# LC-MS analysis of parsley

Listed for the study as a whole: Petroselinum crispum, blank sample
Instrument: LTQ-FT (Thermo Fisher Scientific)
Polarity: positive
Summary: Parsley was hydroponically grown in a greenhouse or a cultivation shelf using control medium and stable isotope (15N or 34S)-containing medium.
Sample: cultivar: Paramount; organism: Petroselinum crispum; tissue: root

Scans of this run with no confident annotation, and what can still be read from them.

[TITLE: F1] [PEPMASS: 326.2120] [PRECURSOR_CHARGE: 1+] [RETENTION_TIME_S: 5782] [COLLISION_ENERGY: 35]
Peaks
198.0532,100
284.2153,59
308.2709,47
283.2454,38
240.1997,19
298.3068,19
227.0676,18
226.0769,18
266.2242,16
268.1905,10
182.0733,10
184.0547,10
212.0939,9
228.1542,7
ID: Ion formula probably C21H28NO2+. A better scan would help confirm this. Much of the strong signal is not assigned to this ion.

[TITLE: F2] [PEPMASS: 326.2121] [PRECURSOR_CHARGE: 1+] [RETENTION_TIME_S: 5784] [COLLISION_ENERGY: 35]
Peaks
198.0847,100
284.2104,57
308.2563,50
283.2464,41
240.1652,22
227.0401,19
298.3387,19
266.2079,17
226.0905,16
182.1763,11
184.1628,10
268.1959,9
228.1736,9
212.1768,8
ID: Ion formula probably C21H28NO2+. A better scan would help confirm this. Much of the strong signal is not assigned to this ion.

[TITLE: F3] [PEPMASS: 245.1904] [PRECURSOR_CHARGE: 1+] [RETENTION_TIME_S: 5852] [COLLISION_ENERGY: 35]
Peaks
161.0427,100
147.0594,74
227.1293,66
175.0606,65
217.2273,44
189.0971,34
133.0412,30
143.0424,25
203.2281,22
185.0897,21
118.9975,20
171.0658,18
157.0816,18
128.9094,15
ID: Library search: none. No confident formula.
